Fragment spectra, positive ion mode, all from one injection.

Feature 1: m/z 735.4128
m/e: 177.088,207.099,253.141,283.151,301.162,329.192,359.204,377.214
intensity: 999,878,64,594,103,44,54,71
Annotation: Tentative formulas, best first: C34H64NaO15+ (97% of fragment height). tR 379 s.

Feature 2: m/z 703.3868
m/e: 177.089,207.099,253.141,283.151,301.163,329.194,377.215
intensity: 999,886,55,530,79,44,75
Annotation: Tentative formulas, best first: C33H60NaO14+ (92% of fragment height). tR 379 s.

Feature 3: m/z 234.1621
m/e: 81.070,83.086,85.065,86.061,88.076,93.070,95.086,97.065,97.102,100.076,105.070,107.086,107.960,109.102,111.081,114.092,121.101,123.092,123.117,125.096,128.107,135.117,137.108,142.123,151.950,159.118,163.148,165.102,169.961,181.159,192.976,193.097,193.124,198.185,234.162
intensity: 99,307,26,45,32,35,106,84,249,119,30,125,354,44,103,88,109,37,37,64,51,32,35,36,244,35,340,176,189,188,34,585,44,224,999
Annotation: Ion formula probably C12H25ClNO+. tR 380 s.

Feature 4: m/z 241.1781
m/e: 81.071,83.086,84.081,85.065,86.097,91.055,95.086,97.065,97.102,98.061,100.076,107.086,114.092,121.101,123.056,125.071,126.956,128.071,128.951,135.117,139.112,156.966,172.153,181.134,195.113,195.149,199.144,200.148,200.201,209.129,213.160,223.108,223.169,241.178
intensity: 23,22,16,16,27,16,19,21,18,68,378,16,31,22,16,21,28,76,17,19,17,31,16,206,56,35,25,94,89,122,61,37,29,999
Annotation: Low-mass fragments fit 121.101 C9H13+. tR 382 s.

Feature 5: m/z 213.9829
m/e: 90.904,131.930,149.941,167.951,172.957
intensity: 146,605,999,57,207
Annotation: Likely inorganic or metal-containing ion. Estimated probability 0.80. tR 384 s.

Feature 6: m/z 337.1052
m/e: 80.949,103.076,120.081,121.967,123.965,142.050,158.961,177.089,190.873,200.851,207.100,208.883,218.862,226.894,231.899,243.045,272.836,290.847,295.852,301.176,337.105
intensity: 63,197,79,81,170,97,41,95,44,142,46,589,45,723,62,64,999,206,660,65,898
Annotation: Low-mass fragments fit 142.050 C6H8NO3+, 120.081 C8H10N+, 103.076 C5H11O2+. tR 384 s.

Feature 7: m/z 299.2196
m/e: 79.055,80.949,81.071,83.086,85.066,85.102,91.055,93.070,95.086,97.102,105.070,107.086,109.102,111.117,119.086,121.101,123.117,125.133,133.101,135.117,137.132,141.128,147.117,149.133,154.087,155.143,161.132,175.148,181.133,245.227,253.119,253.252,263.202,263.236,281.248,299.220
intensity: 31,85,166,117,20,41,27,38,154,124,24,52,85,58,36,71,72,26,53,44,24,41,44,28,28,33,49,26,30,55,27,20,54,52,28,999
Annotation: [M+Na]+ of C15H32O4; best candidate, uncertain: 2-[2-(2-nonoxyethoxy)ethoxy]ethanol, CCCCCCCCCOCCOCCOCCO. Class: Organooxygen compounds. Another ion of the same compound would help confirm this. Estimated probability 0.66. tR 385 s.
Assigned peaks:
- 79.055 = C6H7+
- 81.071 = C6H9+
- 83.086 = C6H11+
- 85.066 = C5H9O+
- 85.102 = C6H13+
- 91.055 = C7H7+
- 93.070 = C7H9+
- 95.086 = C7H11+
- 97.102 = C7H13+
- 105.070 = C8H9+ (loss of C7H23NaO4)
- 107.086 = C8H11+ (loss of C7H21NaO4)
- 109.102 = C8H13+ (loss of C7H19NaO4)
- 111.117 = C8H15+ (loss of C7H17NaO4)
- 119.086 = C9H11+ (loss of C6H21NaO4)
- 121.101 = C9H13+ (loss of C6H19NaO4)
- 123.117 = C9H15+ (loss of C6H17NaO4)
- 125.133 = C9H17+ (loss of C6H15NaO4)
- 133.101 = C10H13+ (loss of C5H19NaO4)
- 135.117 = C10H15+ (loss of C5H17NaO4)
- 137.132 = C10H17+ (loss of C5H15NaO4)
- 141.128 = C9H17O+ (loss of C6H15NaO3)
- 147.117 = C11H15+ (loss of C4H17NaO4)
- 149.133 = C11H17+ (loss of C4H15NaO4)
- 155.143 = C10H19O+ (loss of C5H13NaO3)
- 161.132 = C12H17+ (loss of C3H15NaO4)
- 175.148 = C13H19+ (loss of C2H13NaO4)
- 299.220 = C15H32NaO4+ precursor

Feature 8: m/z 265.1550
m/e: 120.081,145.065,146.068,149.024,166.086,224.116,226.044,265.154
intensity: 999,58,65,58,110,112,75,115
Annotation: Likely Phenylalanylvaline, CC(C)C(NC(=O)C(N)Cc1ccccc1)C(=O)O or a close isomer (C14H20N2O3, [M+H]+). Estimated probability 0.71. tR 385 s.
Assigned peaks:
- 120.081 = C8H10N+ (loss of C6H11NO3)
- 145.065 = C10H9O+ (loss of C4H12N2O2)
- 149.024 = C8H5O3+ (loss of C6H16N2)
- 166.086 = C9H12NO2+ (loss of C5H9NO)
- 224.116 = C11H16N2O3+•
- 265.154 = C14H21N2O3+ precursor
Structure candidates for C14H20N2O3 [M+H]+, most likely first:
- Phenylalanylvaline, CC(C)C(NC(=O)C(N)Cc1ccccc1)C(=O)O 38%
- something else 62%

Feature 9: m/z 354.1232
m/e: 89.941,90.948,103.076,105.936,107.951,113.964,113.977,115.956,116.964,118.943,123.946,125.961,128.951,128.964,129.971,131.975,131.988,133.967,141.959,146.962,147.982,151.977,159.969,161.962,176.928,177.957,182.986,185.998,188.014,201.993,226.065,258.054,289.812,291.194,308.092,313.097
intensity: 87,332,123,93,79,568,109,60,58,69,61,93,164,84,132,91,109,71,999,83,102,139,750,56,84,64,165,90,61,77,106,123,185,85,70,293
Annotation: Low-mass fragments fit 103.076 C5H11O2+. tR 385 s.

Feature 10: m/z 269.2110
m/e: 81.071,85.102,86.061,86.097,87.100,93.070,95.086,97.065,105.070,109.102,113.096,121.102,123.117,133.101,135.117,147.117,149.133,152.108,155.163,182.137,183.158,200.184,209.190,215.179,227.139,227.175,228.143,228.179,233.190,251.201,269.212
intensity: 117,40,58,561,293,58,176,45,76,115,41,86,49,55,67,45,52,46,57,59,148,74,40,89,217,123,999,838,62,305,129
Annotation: Precursor loses H2O to 251.201. Low-mass fragments fit 149.133 C11H17+, 135.117 C10H15+, 121.102 C9H13+, 109.102 C8H13+, 95.086 C7H11+, 93.070 C7H9+, 81.071 C6H9+. tR 386 s.

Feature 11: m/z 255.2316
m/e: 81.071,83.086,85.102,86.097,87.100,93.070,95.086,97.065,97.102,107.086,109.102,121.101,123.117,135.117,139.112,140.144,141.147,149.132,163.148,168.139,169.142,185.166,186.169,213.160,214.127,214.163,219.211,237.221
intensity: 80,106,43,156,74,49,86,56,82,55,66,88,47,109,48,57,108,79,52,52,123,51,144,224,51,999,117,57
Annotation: Precursor loses 2 H2O to 219.211. Low-mass fragments fit 109.102 C8H13+, 97.102 C7H13+, 97.065 C6H9O+, 95.086 C7H11+, 83.086 C6H11+, 81.071 C6H9+. tR 388 s.

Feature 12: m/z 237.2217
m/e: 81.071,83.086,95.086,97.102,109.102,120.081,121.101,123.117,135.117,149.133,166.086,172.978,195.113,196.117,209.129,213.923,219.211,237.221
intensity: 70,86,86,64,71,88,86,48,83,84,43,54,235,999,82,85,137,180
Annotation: The ion is C16H29O+. Some main peaks are unassigned, so the spectrum may be mixed. tR 390 s.

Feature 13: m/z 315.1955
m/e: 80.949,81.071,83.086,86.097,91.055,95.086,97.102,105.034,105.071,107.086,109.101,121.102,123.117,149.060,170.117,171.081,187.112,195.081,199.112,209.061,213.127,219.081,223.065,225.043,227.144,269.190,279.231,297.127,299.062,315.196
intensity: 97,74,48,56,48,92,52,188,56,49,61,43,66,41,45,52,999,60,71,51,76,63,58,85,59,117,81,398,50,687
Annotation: [M+H]+ of C20H26O3; a weak lead is CC(C)c1ccc2c(c1)C(=O)CC1C(C)(C(=O)O)CCCC21C or something close to it. Estimated probability 0.58. tR 390 s.
Assigned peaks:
- 81.071 = C6H9+
- 83.086 = C6H11+
- 91.055 = C7H7+
- 95.086 = C7H11+
- 97.102 = C7H13+
- 105.034 = C7H5O+
- 105.071 = C8H9+
- 107.086 = C8H11+
- 109.101 = C8H13+
- 121.102 = C9H13+ (loss of C11H14O3)
- 123.117 = C9H15+ (loss of C11H12O3)
- 149.060 = C9H9O2+ (loss of C11H18O)
- 171.081 = C12H11O+ (loss of C8H16O2)
- 187.112 = C13H15O+ (loss of C7H12O2)
- 199.112 = C14H15O+ (loss of C6H12O2)
- 213.127 = C15H17O+ (loss of C5H10O2)
- 227.144 = C16H19O+ (loss of C4H8O2)
- 269.190 = C19H25O+ (loss of CH2O2)
- 315.196 = C20H27O3+ precursor
Structure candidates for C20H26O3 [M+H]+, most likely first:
- CC(C)c1ccc2c(c1)C(=O)CC1C(C)(C(=O)O)CCCC21C 45%
- something else 55%

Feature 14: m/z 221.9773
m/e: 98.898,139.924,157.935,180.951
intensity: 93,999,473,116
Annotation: Likely inorganic or metal-containing ion. Estimated probability 0.80. tR 392 s.

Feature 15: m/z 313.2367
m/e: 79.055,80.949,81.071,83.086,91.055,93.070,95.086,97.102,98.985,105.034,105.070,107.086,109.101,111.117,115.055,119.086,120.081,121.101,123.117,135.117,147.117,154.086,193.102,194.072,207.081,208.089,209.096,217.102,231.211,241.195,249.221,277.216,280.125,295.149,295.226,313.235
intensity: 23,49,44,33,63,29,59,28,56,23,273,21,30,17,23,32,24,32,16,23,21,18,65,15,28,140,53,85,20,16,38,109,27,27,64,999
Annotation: Precursor loses H2O to 295.226, 2 H2O to 277.216, CH2O2 + H2O to 249.221. Low-mass fragments fit 135.117 C10H15+, 123.117 C9H15+, 121.101 C9H13+, 120.081 C8H10N+, 111.117 C8H15+, 109.101 C8H13+, 107.086 C8H11+, 105.070 C8H9+, 97.102 C7H13+, 95.086 C7H11+, 93.070 C7H9+, 91.055 C7H7+, 83.086 C6H11+, 81.071 C6H9+, 79.055 C6H7+. Often a marker: 91.055 (benzyl or tropylium); isomers are possible. tR 393 s.

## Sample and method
Mass spectrometer: Q Exactive
Preparation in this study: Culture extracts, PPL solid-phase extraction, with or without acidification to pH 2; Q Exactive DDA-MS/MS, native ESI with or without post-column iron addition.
Run type: medium control
Method: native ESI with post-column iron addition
Medium: iron-free medium
Extract: PPL SPE, acidified to pH 2
Title: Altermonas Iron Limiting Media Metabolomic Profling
